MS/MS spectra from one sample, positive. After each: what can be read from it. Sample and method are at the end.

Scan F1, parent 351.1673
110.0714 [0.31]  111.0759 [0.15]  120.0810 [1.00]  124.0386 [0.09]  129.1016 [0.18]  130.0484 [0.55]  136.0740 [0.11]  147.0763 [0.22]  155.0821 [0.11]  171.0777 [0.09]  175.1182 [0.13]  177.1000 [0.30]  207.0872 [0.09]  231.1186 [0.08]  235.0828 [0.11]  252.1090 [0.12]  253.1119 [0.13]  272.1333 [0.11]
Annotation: Tentatively Gly-Phe-Gln, NCC(=O)NC(Cc1ccccc1)C(=O)NC(CCC(N)=O)C(=O)O or a related isomer (C16H22N4O5, [M+H]+). Estimated probability 0.51. Retention time: 169 s.
Peak assignments: m/z 252.1090 C12H16N2O4+• | m/z 207.0872 C9H11N4O2+ (loss of C7H12O3) | m/z 175.1182 C6H15N4O2+ (loss of C10H8O3) | m/z 147.0763 C5H11N2O3+ | m/z 136.0740 C6H8N4+• | m/z 129.1016 C6H13N2O+ | m/z 124.0386 C6H6NO2+ | m/z 120.0810 C8H10N+ | m/z 110.0714 C5H8N3+
Structure candidates for C16H22N4O5 [M+H]+, most likely first: 0.35 Gly-Phe-Gln, NCC(=O)NC(Cc1ccccc1)C(=O)NC(CCC(N)=O)C(=O)O | 0.65 not listed

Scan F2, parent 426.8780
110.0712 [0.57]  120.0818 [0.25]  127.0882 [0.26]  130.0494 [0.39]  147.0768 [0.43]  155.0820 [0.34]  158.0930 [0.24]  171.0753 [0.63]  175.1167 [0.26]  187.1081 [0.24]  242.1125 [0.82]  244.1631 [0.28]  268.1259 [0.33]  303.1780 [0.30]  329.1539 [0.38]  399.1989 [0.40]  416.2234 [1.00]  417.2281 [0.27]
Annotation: Small ions: 171.0753 C7H11N2O3+, 130.0494 C5H8NO3+. Retention time: 169 s.

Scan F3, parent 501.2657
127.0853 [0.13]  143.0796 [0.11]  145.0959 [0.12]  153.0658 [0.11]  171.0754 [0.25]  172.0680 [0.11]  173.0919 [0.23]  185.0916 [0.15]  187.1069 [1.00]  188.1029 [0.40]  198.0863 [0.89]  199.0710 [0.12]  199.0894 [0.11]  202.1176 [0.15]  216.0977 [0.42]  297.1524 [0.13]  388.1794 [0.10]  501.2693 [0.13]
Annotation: Tentative composition C21H37N6O8+. Estimated probability 0.55. Retention time: 171 s.
Peak assignments: m/z 501.2693 C21H37N6O8+ precursor | m/z 388.1794 C15H26N5O7+ (loss of C6H11NO) | m/z 297.1524 C12H25O8+ | m/z 216.0977 C8H14N3O4+ | m/z 202.1176 C8H16N3O3+ | m/z 198.0863 C8H12N3O3+ | m/z 188.1029 C7H14N3O3+ | m/z 187.1069 C8H15N2O3+ | m/z 185.0916 C8H13N2O3+ | m/z 173.0919 C7H13N2O3+ | m/z 171.0754 C7H11N2O3+ | m/z 153.0658 C7H9N2O2+ | m/z 145.0959 C6H13N2O2+ | m/z 127.0853 C6H11N2O+

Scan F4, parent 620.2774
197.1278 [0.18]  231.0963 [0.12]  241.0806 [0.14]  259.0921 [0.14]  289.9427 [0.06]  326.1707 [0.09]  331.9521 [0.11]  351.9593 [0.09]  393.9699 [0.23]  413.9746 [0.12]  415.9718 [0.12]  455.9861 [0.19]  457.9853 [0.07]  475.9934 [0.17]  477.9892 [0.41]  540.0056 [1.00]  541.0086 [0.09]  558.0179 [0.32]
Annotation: Composition C25H42N5O13+; not identified further. This scan alone may not settle the call. Some main peaks are unassigned, so the spectrum may be mixed. Retention time: 171 s.

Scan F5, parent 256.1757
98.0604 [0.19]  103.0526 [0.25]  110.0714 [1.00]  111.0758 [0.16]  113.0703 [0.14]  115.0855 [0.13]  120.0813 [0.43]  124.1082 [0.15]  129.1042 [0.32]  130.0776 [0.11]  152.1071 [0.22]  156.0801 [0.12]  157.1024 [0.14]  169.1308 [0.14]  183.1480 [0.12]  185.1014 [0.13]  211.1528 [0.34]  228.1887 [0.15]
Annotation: Small ions: 115.0855 C5H11N2O+, 113.0703 C5H9N2O+. Retention time: 172 s.

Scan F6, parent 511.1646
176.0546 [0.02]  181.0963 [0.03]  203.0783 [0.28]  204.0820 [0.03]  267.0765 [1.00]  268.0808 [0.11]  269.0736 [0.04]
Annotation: Tentative composition C20H32N4NaO6S2+. Class: Carboxylic acids and derivatives. Estimated probability 0.88. Retention time: 174 s.
Peak assignments: m/z 203.0783 C9H12N2NaO2+

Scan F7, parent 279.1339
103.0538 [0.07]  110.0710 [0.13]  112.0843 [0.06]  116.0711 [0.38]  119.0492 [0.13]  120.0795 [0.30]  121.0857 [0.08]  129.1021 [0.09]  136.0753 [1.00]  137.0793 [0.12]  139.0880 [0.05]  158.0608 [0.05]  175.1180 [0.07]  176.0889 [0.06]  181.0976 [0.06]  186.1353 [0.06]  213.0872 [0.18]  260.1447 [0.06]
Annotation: Tentatively tyrosyl-proline, NC(Cc1ccc(O)cc1)C(=O)N1CCCC1C(=O)O or a related isomer (C14H18N2O4, [M+H]+). Estimated probability 0.51. Retention time: 176 s.
Peak assignments: m/z 213.0872 C9H13N2O4+ (loss of C5H6) | m/z 136.0753 C8H10NO+ (loss of C6H9NO3) | m/z 129.1021 C6H13N2O+ (loss of C8H6O3) | m/z 120.0795 C8H10N+ (loss of C6H9NO4) | m/z 119.0492 C8H7O+ (loss of C6H12N2O3) | m/z 116.0711 C5H10NO2+ (loss of C9H9NO2) | m/z 103.0538 C8H7+ (loss of C6H12N2O4)
Structure candidates for C14H18N2O4 [M+H]+, most likely first: 0.51 tyrosyl-proline, NC(Cc1ccc(O)cc1)C(=O)N1CCCC1C(=O)O | 0.49 not listed

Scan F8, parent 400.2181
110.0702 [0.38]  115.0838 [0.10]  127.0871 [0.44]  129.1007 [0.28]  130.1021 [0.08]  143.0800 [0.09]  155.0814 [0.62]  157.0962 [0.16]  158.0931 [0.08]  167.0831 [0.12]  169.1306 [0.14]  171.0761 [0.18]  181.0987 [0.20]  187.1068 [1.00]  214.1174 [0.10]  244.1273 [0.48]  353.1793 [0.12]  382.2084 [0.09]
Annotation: Ion C17H30N5O6+, likely [M+H]+ of C17H29N5O6; structure open. Estimated probability 0.87. Retention time: 176 s.
Peak assignments: m/z 382.2084 C17H28N5O5+ (loss of H2O) | m/z 353.1793 C16H25N4O5+ (loss of CH5NO) | m/z 244.1273 C10H18N3O4+ (loss of C7H12N2O2) | m/z 214.1174 C9H16N3O3+ (loss of C8H14N2O3) | m/z 187.1068 C8H15N2O3+ | m/z 171.0761 C7H11N2O3+ | m/z 157.0962 C7H13N2O2+ | m/z 155.0814 C7H11N2O2+ | m/z 110.0702 C5H8N3+

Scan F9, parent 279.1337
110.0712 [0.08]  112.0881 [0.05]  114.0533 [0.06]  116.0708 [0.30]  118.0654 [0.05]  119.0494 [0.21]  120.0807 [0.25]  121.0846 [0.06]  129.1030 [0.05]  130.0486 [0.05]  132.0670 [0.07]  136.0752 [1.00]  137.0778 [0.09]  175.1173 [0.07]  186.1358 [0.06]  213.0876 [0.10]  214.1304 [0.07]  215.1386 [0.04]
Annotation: Tentatively tyrosyl-proline, NC(Cc1ccc(O)cc1)C(=O)N1CCCC1C(=O)O or a related isomer (C14H18N2O4, [M+H]+). Estimated probability 0.52. Retention time: 177 s.
Peak assignments: m/z 136.0752 C8H10NO+ (loss of C6H9NO3) | m/z 130.0486 C5H8NO3+ (loss of C9H11NO) | m/z 120.0807 C8H10N+ (loss of C6H9NO4) | m/z 119.0494 C8H7O+ (loss of C6H12N2O3) | m/z 118.0654 C8H8N+ (loss of C6H11NO4) | m/z 116.0708 C5H10NO2+ (loss of C9H9NO2)
Structure candidates for C14H18N2O4 [M+H]+, most likely first: 0.52 tyrosyl-proline, NC(Cc1ccc(O)cc1)C(=O)N1CCCC1C(=O)O | 0.48 not listed

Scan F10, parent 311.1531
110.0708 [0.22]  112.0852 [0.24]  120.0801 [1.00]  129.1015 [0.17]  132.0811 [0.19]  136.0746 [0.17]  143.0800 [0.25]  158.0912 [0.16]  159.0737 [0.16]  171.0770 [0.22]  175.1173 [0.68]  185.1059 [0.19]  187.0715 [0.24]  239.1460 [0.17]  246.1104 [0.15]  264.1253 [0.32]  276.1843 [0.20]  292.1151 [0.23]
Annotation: Small ions: 158.0912 C6H12N3O2+, 132.0811 C9H10N+, 120.0801 C8H10N+, 110.0708 C5H8N3+. Commonly read as 120.0801 (phenylalanine immonium), 110.0708 (histidine immonium), though other structures fit. Retention time: 177 s.

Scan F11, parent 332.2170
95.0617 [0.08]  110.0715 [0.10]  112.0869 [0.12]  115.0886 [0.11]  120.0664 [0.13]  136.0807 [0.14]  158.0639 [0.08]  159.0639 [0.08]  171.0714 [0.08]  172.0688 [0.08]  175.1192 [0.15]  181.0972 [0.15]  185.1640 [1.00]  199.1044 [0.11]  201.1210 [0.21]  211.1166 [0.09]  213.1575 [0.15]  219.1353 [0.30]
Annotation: Tentative composition C15H30N3O5+. Estimated probability 0.73. Retention time: 181 s.
Peak assignments: m/z 219.1353 C12H17N3O+• | m/z 185.1640 C10H21N2O+ (loss of C5H9NO4) | m/z 181.0972 C9H13N2O2+ (loss of C6H17NO3) | m/z 159.0639 C7H11O4+ (loss of C8H19N3O) | m/z 112.0869 C5H10N3+ | m/z 110.0715 C5H8N3+
Structure candidates for C15H29N3O5 [M+H]+, most likely first: 0.14 Leu-Val-Thr, CC(C)CC(N)C(=O)NC(C(=O)NC(C(=O)O)C(C)O)C(C)C | 0.05 Val-Leu-Thr, CC(C)CC(NC(=O)C(N)C(C)C)C(=O)NC(C(=O)O)C(C)O | 0.03 CCCC(NC(=O)C(N)CC(C)C)C(=O)NC(C(=O)O)C(C)O (in silico) | 0.78 not listed

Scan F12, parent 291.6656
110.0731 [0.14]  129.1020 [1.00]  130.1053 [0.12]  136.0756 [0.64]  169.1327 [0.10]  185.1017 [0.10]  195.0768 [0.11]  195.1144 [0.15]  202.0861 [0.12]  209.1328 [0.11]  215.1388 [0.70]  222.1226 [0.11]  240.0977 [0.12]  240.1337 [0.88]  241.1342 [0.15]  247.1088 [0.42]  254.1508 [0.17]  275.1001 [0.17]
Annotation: Unassigned. Retention time: 181 s.

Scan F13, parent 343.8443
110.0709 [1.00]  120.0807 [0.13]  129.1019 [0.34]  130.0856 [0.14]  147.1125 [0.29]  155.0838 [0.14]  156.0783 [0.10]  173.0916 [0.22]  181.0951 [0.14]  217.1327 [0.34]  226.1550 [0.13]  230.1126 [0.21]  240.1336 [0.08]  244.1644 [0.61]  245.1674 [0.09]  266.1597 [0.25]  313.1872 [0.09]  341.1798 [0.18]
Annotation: Small ions: 129.1019 C6H13N2O+, 120.0807 C8H10N+. Retention time: 182 s.

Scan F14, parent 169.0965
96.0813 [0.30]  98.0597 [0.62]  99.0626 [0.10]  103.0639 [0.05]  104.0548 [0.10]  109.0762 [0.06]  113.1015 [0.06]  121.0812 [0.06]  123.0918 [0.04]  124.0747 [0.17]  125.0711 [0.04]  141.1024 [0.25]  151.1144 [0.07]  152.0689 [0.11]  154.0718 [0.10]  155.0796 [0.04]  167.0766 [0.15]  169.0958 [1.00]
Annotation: Ion C8H13N2O2+, likely [M+H]+ of C8H12N2O2; structure open. This scan alone may not settle the call. Estimated probability 0.91. Retention time: 184 s.
Peak assignments: m/z 169.0958 C8H13N2O2+ precursor | m/z 141.1024 C7H13N2O+ (loss of CO) | m/z 125.0711 C6H9N2O+ (loss of C2H4O) | m/z 124.0747 C7H10NO+ (loss of CH3NO) | m/z 123.0918 C7H11N2+ (loss of CH2O2) | m/z 109.0762 C6H9N2+ (loss of C2H4O2) | m/z 98.0597 C5H8NO+ (loss of C3H5NO) | m/z 96.0813 C6H10N+ (loss of C2H3NO2)
Structure candidates for C8H12N2O2 [M+H]+, most likely first: 0.47 Cyclo(-Ala-Pro), CC1N=C(O)C2CCCN2C1=O | 0.08 3-methyl-6-propan-2-ylidenepiperazine-2,5-dione, CC(C)=C1NC(=O)C(C)NC1=O | 0.03 CC1C(=O)NC(=O)C2CCCN12 | 0.42 not listed

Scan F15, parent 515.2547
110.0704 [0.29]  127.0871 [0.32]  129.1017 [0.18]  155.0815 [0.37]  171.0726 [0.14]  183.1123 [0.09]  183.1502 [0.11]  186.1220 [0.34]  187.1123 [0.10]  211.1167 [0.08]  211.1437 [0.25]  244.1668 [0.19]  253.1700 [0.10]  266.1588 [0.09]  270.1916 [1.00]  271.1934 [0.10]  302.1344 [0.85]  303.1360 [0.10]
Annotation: Small ions: 110.0704 C5H8N3+. Commonly read as 110.0704 (histidine immonium), though other structures fit. Retention time: 187 s.

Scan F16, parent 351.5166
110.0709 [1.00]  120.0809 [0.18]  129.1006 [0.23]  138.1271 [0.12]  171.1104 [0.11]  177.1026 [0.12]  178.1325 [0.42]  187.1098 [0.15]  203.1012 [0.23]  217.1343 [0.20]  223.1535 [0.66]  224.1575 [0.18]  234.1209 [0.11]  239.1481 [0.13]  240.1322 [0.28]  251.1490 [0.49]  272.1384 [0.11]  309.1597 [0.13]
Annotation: Small ions: 138.1271 C9H16N+, 120.0809 C8H10N+. Commonly read as 120.0809 (phenylalanine immonium), though other structures fit. Retention time: 189 s.

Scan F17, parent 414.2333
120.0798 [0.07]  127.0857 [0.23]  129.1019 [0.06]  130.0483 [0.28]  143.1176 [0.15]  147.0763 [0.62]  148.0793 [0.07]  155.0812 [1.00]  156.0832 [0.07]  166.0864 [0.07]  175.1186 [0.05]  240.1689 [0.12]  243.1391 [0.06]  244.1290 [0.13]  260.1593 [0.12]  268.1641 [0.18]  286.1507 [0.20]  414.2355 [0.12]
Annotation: Tentatively CC(C)CC(NC(=O)CNC(=O)C1CCCN1)C(=O)NC(CCC(N)=O)C(=O)O or a related isomer (C18H31N5O6, [M+H]+). Class: Polypeptides. Estimated probability 0.51. Retention time: 192 s.
Peak assignments: m/z 414.2355 C18H32N5O6+ precursor | m/z 286.1507 C11H20N5O4+ (loss of C7H12O2) | m/z 268.1641 C13H22N3O3+ (loss of C5H10N2O3) | m/z 260.1593 C11H22N3O4+ (loss of C7H10N2O2) | m/z 244.1290 C10H18N3O4+ (loss of C8H14N2O2) | m/z 240.1689 C12H22N3O2+ (loss of C6H10N2O4) | m/z 175.1186 C6H15N4O2+ | m/z 166.0864 C9H12NO2+ | m/z 155.0812 C7H11N2O2+ | m/z 147.0763 C5H11N2O3+ | m/z 143.1176 C7H15N2O+ | m/z 129.1019 C6H13N2O+ | m/z 127.0857 C6H11N2O+ | m/z 120.0798 C8H10N+
Structure candidates for C18H31N5O6 [M+H]+, most likely first: 0.19 CC(C)CC(NC(=O)CNC(=O)C1CCCN1)C(=O)NC(CCC(N)=O)C(=O)O | 0.05 CCC(C)C(NC(=O)CNC(=O)C1CCCN1)C(=O)NC(CCC(N)=O)C(=O)O (in silico) | 0.76 not listed

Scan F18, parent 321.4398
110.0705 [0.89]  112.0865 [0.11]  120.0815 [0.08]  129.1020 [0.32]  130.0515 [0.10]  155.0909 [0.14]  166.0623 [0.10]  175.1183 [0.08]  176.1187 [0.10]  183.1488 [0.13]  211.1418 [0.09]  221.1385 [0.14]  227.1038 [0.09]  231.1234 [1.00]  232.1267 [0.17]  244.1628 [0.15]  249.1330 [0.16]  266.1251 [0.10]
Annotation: Small ions: 110.0705 C5H8N3+. Commonly read as 110.0705 (histidine immonium), though other structures fit. Retention time: 195 s.

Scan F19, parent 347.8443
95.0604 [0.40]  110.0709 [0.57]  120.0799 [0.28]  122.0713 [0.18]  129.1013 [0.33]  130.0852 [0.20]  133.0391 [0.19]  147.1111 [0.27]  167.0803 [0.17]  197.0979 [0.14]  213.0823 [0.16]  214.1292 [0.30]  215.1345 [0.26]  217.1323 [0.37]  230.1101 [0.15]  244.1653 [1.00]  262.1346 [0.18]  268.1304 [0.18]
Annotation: Small ions: 120.0799 C8H10N+, 95.0604 C5H7N2+. Commonly read as 120.0799 (phenylalanine immonium), though other structures fit. Retention time: 197 s.

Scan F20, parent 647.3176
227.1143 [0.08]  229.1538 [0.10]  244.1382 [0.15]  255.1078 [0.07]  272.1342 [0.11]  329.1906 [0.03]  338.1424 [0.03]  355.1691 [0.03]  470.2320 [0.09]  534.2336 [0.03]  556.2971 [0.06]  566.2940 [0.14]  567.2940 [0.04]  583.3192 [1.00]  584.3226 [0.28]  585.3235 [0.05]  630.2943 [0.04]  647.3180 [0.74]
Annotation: Tentative composition C26H47N8O9S+. Estimated probability 0.87. Retention time: 202 s.
Peak assignments: m/z 647.3180 C26H47N8O9S+ precursor | m/z 229.1538 C11H21N2O3+

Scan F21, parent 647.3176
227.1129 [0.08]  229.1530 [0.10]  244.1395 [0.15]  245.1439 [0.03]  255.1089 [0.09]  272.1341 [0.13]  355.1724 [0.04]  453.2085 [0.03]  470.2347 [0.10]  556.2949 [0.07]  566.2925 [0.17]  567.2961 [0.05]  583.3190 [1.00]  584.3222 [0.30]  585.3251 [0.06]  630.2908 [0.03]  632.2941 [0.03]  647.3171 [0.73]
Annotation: Tentative composition C26H47N8O9S+. Estimated probability 0.87. Retention time: 204 s.
Peak assignments: m/z 647.3171 C26H47N8O9S+ precursor | m/z 556.2949 C25H42N5O9+ (loss of CH5N3S) | m/z 244.1395 C9H18N5O3+ | m/z 229.1530 C11H21N2O3+

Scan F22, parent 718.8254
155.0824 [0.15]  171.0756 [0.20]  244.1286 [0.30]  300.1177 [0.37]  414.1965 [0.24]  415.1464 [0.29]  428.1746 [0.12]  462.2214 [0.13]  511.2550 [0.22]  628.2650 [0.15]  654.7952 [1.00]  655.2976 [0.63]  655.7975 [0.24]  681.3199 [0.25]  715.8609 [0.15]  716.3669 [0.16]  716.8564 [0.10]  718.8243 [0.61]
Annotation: Small ions: 171.0756 C7H11N2O3+. Retention time: 205 s.

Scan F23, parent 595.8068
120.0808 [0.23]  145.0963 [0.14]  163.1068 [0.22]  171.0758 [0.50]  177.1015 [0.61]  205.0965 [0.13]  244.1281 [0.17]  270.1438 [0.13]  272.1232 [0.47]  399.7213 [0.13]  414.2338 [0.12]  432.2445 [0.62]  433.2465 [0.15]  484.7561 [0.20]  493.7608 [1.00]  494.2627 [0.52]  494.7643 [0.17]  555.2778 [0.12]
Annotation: Small ions: 171.0758 C7H11N2O3+, 163.1068 C6H15N2O3+, 145.0963 C6H13N2O2+, 120.0808 C8H10N+. Commonly read as 120.0808 (phenylalanine immonium), though other structures fit. Retention time: 245 s.

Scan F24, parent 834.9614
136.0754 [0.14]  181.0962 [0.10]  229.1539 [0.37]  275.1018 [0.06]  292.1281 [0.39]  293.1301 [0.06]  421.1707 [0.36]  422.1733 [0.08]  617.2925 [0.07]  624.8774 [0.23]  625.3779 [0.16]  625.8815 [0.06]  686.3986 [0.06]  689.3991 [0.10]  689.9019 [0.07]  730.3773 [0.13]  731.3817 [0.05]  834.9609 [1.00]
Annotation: Small ions: 136.0754 C8H10NO+. Commonly read as 136.0754 (tyrosine immonium), though other structures fit. Retention time: 296 s.

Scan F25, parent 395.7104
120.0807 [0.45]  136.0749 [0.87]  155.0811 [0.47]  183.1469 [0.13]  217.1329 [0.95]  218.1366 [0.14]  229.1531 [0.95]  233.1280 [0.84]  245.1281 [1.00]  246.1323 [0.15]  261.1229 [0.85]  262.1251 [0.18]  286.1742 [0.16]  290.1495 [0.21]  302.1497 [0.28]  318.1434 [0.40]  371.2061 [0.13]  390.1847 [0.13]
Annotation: Small ions: 155.0811 C7H11N2O2+, 120.0807 C8H10N+. Commonly read as 120.0807 (phenylalanine immonium), though other structures fit. Retention time: 298 s.

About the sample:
Organism or sample type: Staphylococcus aureus
Instrument: maXis
Sample metadata: material: culture supernatant XAD16 extract; method: C18 reversed phase, ESI positive, maXis Q-TOF; strain: JE2; setting: anaerobic culture; medium: BHI liquid medium; treatment: monoculture
Study: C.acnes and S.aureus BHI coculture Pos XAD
